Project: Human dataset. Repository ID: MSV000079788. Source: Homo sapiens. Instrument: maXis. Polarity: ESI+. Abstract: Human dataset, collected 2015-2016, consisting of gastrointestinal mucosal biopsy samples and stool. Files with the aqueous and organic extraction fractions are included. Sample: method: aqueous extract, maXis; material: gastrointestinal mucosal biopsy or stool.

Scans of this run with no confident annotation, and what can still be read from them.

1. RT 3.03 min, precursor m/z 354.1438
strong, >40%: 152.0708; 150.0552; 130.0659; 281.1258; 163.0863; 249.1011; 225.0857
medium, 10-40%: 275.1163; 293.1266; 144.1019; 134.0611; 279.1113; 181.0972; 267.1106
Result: Ion C19H20N3O4+, likely [M+H]+ of C19H19N3O4; structure open.
Ranked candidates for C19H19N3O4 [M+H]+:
46% Cc1ncc(CO)c(C2NC(C(=O)O)Cc3c2[nH]c2ccccc32)c1O
9% Cc1ncc(CO)c(C=NC(Cc2c[nH]c3ccccc23)C(=O)O)c1O
3% O=C(O)C1=CC(=CC=NC(Cc2c[nH]c3ccccc23)C(=O)O)CCN1
42% not listed
Fragment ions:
m/z 130.0659 C9H8N+
m/z 134.0611 C8H8NO+
m/z 144.1019 C7H14NO2+
m/z 150.0552 C8H8NO2+
m/z 152.0708 C8H10NO2+
m/z 163.0863 C9H11N2O+ loss of C10H9NO3
m/z 181.0972 C9H13N2O2+ loss of C10H7NO2
m/z 225.0857 C10H13N2O4+ loss of C9H7N
m/z 249.1011 C16H13N2O+ loss of C3H7NO3
m/z 275.1163 C18H15N2O+ loss of CH5NO3
m/z 279.1113 C17H15N2O2+ loss of C2H5NO2
m/z 293.1266 C18H17N2O2+ loss of CH3NO2

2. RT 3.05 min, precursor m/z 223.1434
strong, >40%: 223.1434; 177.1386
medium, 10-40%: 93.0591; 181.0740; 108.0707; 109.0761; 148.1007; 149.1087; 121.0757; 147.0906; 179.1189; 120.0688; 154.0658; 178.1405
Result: Ion formula probably C12H19N2O2+.

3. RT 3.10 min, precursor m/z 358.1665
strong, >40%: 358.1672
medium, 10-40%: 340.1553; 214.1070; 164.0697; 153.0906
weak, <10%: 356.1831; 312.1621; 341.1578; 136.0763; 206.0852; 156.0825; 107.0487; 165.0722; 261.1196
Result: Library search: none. Ranked ion formulas (unconfirmed): C17H28NO5S+ 0.67. Under C17H28NO5S+: main product ions: 340.1553 C17H26NO4S+, 312.1621 C16H26NO3S+, 214.1070 C10H16NO4+, 206.0852 C8H16NO3S+, 164.0697 C9H10NO2+, 153.0906 C9H13O2+, 136.0763 C8H10NO+, 107.0487 C7H7O+. Mass differences fit H2O to 340.1553, CH2O2 to 312.1621.

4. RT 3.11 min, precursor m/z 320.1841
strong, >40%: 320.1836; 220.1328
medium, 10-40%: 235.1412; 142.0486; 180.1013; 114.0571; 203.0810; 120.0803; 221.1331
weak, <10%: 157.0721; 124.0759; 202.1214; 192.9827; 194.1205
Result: Ion formula probably C18H26NO4+.

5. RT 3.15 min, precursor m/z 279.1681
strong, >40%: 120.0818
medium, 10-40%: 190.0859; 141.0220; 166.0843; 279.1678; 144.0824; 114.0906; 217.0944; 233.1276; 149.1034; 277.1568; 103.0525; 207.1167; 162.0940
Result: Ion formula probably C15H23N2O3+. A better scan would help confirm this. Some main peaks are unassigned, so the spectrum may be mixed.

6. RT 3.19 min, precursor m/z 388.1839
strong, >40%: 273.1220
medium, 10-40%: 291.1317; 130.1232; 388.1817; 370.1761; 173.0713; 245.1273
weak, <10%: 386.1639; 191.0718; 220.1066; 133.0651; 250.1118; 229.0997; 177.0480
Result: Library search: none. Formula: undetermined. Mass differences fit H2O to 370.1761. Fragments with one fitting formula: 130.1232 C7H16NO+.

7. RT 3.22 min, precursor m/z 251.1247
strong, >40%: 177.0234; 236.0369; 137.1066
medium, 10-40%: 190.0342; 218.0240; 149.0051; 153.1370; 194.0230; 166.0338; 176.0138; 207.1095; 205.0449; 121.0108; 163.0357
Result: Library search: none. Formula: undetermined.

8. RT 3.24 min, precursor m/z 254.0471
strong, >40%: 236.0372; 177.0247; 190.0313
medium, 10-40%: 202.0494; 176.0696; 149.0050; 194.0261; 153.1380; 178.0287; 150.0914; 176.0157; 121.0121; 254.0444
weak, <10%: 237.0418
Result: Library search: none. Ranked ion formulas (unconfirmed): C11H12NO4S+ 0.84. Top candidate: [M+H]+ of C11H11NO4S. Under C11H12NO4S+: peaks explained: 236.0372 C11H10NO3S+, 202.0494 C11H8NO3+, 194.0261 C9H8NO2S+, 190.0313 C10H8NOS+, 176.0696 C10H10NO2+, 176.0157 C9H6NOS+, 150.0914 C9H12NO+, 149.0050 C8H5OS+. Mass differences fit H2O to 236.0372, C2H4O2 to 194.0261, CH2O2 + H2O to 190.0313.

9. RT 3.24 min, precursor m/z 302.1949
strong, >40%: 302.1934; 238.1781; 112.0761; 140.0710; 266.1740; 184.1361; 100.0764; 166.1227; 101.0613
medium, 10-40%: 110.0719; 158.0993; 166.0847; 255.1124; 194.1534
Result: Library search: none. Formula: undetermined. Mass differences fit 2 H2O to 266.1740, CH2O2 + H2O to 238.1781. Fragments with one fitting formula: 100.0764 C5H10NO+.

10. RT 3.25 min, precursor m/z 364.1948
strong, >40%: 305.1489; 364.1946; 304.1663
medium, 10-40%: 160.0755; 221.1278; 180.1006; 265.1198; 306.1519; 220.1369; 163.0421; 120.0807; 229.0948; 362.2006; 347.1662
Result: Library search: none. Formula: undetermined. Fragments with one fitting formula: 120.0807 C8H10N+.

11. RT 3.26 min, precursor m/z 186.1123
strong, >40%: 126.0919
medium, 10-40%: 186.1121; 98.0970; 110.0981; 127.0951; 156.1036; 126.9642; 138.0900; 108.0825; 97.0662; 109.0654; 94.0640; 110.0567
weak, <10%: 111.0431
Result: Ion C9H16NO3+, likely [M+H]+ of C9H15NO3; structure open.
Fragment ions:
m/z 94.0640 C6H8N+ loss of C3H8O3
m/z 98.0970 C6H12N+ loss of C3H4O3
m/z 109.0654 C7H9O+ loss of C2H7NO2
m/z 111.0431 C6H7O2+ loss of C3H9NO
m/z 126.0919 C7H12NO+ loss of C2H4O2
m/z 186.1121 precursor

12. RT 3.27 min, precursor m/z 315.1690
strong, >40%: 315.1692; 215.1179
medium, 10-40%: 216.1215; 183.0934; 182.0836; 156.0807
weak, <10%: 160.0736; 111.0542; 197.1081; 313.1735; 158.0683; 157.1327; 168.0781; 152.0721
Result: Ion formula probably C18H23N2O3+.
Ranked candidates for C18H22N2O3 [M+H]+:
5% CC(C)(C)OC(=O)N1CCc2c(C#N)ccc3c2C(COC3)C1
5% Cc1cccc2ccnc(NCC3COC4(CCOCC4)O3)c12
90% not listed
Fragment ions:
m/z 111.0542 C5H7N2O+
m/z 156.0807 C11H10N+ loss of C7H13NO3
m/z 157.1327 C8H17N2O+ loss of C10H6O2
m/z 182.0836 C12H10N2+•
m/z 197.1081 C13H13N2+ loss of C5H10O3
m/z 215.1179 C13H15N2O+ loss of C5H8O2
m/z 315.1692 precursor

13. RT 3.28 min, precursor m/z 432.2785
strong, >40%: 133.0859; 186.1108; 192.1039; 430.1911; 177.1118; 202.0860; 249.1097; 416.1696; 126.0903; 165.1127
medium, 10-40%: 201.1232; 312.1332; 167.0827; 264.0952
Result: Ion formula probably C18H42NO10+. A better scan would help confirm this.

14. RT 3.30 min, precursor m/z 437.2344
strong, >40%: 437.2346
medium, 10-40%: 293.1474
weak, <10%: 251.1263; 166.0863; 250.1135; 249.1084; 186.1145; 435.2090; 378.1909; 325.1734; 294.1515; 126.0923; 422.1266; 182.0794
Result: Composition C18H38NaO10+; not identified further. Another ion of the same compound would help confirm this.

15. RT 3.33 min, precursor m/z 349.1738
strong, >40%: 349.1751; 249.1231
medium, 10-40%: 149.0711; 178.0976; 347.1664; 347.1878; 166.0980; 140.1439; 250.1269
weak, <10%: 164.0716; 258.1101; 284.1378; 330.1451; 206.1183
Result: Ion C18H25N2O5+, likely [M+H]+ of C18H24N2O5; structure open. A better scan would help confirm this.
Fragment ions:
m/z 140.1439 C9H18N+
m/z 149.0711 C8H9N2O+
m/z 164.0716 C9H10NO2+ loss of C9H15NO3
m/z 166.0980 C10H14O2+•
m/z 178.0976 C11H14O2+•
m/z 206.1183 C12H16NO2+ loss of C6H9NO3
m/z 249.1231 C13H17N2O3+ loss of C5H8O2
m/z 349.1751 precursor

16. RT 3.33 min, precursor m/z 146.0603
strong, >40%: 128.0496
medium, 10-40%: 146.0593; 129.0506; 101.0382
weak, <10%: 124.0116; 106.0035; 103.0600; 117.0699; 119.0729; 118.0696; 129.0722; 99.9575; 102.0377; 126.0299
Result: Composition C9H8NO+; not identified further. Class: Isoquinolines and derivatives. A better scan would help confirm this.
Fragment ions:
m/z 101.0382 C8H5+ loss of CH3NO
m/z 128.0496 C9H6N+ loss of H2O
m/z 146.0593 precursor

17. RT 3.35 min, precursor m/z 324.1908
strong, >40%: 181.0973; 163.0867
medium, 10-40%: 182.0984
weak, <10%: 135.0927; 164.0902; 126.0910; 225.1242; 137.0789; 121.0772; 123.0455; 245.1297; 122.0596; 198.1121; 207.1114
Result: Ion formula probably C16H26N3O4+. A better scan would help confirm this.
Fragment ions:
m/z 126.0910 C7H12NO+ loss of C9H14N2O3
m/z 135.0927 C8H11N2+ loss of C8H15NO4
m/z 163.0867 C9H11N2O+ loss of C7H15NO3
m/z 181.0973 C9H13N2O2+ loss of C7H13NO2
m/z 225.1242 C11H17N2O3+ loss of C5H9NO

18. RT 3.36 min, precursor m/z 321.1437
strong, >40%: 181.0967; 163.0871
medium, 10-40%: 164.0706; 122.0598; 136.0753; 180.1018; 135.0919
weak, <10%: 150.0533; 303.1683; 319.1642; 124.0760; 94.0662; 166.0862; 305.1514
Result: Ion C16H21N2O5+, likely [M+H]+ of C16H20N2O5; structure open. A better scan would help confirm this.
Fragment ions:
m/z 94.0662 C6H8N+
m/z 122.0598 C7H8NO+ loss of C9H13NO4
m/z 124.0760 C7H10NO+ loss of C9H11NO4
m/z 135.0919 C8H11N2+ loss of C8H10O5
m/z 136.0753 C8H10NO+ loss of C8H11NO4
m/z 163.0871 C9H11N2O+ loss of C7H10O4
m/z 164.0706 C9H10NO2+ loss of C7H11NO3
m/z 166.0862 C9H12NO2+ loss of C7H9NO3
m/z 180.1018 C10H14NO2+ loss of C6H7NO3
m/z 181.0967 C9H13N2O2+ loss of C7H8O3

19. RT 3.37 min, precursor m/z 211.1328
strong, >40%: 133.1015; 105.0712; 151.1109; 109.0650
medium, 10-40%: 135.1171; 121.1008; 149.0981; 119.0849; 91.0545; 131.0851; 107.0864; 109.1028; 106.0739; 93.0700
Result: Ion C12H19O3+, likely [M+H]+ of C12H18O3; structure open.
Ranked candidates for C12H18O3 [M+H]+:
27% Jasmonic acid, CCC=CCC1C(=O)CCC1CC(=O)O
3% Botryosphaerinone, CCC=CCC1CC(=O)CC1CC(=O)O
3% CC1(C)C2CC3CC(=O)OCC3(C2)C1O
67% not listed
Fragment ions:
m/z 91.0545 C7H7+ loss of C5H12O3
m/z 93.0700 C7H9+ loss of C5H10O3
m/z 107.0864 C8H11+ loss of C4H8O3
m/z 109.0650 C7H9O+ loss of C5H10O2
m/z 119.0849 C9H11+ loss of C3H8O3
m/z 121.1008 C9H13+ loss of C3H6O3
m/z 131.0851 C10H11+ loss of C2H8O3
m/z 133.1015 C10H13+ loss of C2H6O3
m/z 135.1171 C10H15+ loss of C2H4O3
m/z 151.1109 C10H15O+ loss of C2H4O2

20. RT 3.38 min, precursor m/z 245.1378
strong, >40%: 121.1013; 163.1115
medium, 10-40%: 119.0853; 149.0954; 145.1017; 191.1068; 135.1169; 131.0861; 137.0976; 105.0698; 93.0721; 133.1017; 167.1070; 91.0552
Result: Ion formula probably C12H21O5+.
Fragment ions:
m/z 91.0552 C7H7+ loss of C5H14O5
m/z 105.0698 C8H9+ loss of C4H12O5
m/z 119.0853 C9H11+ loss of C3H10O5
m/z 121.1013 C9H13+ loss of C3H8O5
m/z 131.0861 C10H11+ loss of C2H10O5
m/z 133.1017 C10H13+ loss of C2H8O5
m/z 135.1169 C10H15+ loss of C2H6O5
m/z 145.1017 C11H13+ loss of CH8O5
m/z 149.0954 C10H13O+ loss of C2H8O4
m/z 163.1115 C11H15O+ loss of CH6O4
m/z 167.1070 C10H15O2+ loss of C2H6O3
m/z 191.1068 C12H15O2+ loss of 3 H2O

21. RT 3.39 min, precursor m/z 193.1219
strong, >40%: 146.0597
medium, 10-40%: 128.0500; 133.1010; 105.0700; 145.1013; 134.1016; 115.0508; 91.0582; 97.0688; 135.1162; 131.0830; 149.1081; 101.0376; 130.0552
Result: Ion formula probably C12H17O2+. Some main peaks are unassigned, so the spectrum may be mixed.

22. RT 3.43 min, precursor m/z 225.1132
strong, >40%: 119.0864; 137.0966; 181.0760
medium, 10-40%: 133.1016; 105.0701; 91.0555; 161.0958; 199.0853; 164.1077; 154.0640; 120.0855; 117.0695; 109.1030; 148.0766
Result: Ion formula probably C12H17O4+. Another ion of the same compound would help confirm this.
Fragment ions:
m/z 91.0555 C7H7+ loss of C5H10O4
m/z 105.0701 C8H9+ loss of C4H8O4
m/z 117.0695 C9H9+ loss of C3H8O4
m/z 119.0864 C9H11+ loss of C3H6O4
m/z 133.1016 C10H13+ loss of C2H4O4
m/z 137.0966 C9H13O+ loss of C3H4O3
m/z 161.0958 C11H13O+ loss of CH2O2 + H2O

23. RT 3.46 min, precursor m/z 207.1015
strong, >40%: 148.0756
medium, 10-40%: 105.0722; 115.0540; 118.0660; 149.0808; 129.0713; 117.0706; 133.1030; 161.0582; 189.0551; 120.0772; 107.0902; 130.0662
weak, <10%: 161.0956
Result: Ion formula probably C12H15O3+. Some main peaks are unassigned, so the spectrum may be mixed.

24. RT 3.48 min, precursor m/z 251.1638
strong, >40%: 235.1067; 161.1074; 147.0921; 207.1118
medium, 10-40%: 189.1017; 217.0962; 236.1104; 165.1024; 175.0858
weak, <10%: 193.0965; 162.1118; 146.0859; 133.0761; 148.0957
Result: Ion formula probably C15H23O3+. The call may need more than this one scan. Some main peaks are unassigned, so the spectrum may be mixed.

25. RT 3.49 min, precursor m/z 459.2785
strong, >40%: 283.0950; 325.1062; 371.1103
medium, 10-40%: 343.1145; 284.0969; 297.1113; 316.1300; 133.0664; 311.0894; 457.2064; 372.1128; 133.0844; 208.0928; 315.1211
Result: Ion formula probably C20H43O11+. A better scan would help confirm this. Some main peaks are unassigned, so the spectrum may be mixed.

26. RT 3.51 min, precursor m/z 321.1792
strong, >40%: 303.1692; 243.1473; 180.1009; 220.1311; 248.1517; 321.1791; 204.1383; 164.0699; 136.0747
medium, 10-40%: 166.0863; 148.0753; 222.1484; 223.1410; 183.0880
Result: Ion C17H25N2O4+, likely [M+H]+ of C17H24N2O4; structure open.
Fragment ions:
m/z 136.0747 C8H10NO+ loss of C9H15NO3
m/z 148.0753 C9H10NO+ loss of C8H15NO3
m/z 164.0699 C9H10NO2+ loss of C8H15NO2
m/z 166.0863 C9H12NO2+ loss of C8H13NO2
m/z 180.1009 C10H14NO2+ loss of C7H11NO2
m/z 183.0880 C9H13NO3+•
m/z 204.1383 C13H18NO+ loss of C4H7NO3
m/z 222.1484 C13H20NO2+ loss of C4H5NO2
m/z 248.1517 C14H20N2O2+•
m/z 303.1692 C17H23N2O3+ loss of H2O
m/z 321.1791 precursor

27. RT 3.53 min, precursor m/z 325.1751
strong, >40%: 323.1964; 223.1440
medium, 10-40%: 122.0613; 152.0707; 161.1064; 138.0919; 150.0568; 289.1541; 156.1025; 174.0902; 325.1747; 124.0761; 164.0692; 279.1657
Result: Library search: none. Formula: undetermined. Mass differences fit 2 H2O to 289.1541. Fragments with one fitting formula: 156.1025 C8H14NO2+, 138.0919 C8H12NO+.

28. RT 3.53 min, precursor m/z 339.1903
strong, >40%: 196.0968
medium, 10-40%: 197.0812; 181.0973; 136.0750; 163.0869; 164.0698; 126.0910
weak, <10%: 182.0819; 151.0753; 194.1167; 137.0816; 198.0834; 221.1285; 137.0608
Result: Ion formula probably C17H27N2O5+. Another ion of the same compound would help confirm this.
Fragment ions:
m/z 126.0910 C7H12NO+
m/z 136.0750 C8H10NO+
m/z 137.0816 C5H13O4+
m/z 151.0753 C9H11O2+ loss of C8H16N2O3
m/z 163.0869 C9H11N2O+ loss of C8H16O4
m/z 164.0698 C9H10NO2+ loss of C8H17NO3
m/z 181.0973 C9H13N2O2+ loss of C8H14O3
m/z 182.0819 C9H12NO3+ loss of C8H15NO2
m/z 194.1167 C11H16NO2+ loss of C6H11NO3
m/z 196.0968 C10H14NO3+ loss of C7H13NO2
m/z 197.0812 C10H13O4+ loss of C7H14N2O

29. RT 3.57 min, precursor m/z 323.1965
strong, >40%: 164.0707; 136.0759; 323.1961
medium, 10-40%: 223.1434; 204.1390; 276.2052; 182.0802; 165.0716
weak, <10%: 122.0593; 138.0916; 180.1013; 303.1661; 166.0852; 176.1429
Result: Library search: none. Ranked ion formulas (unconfirmed): C17H27N2O4+ 0.30.
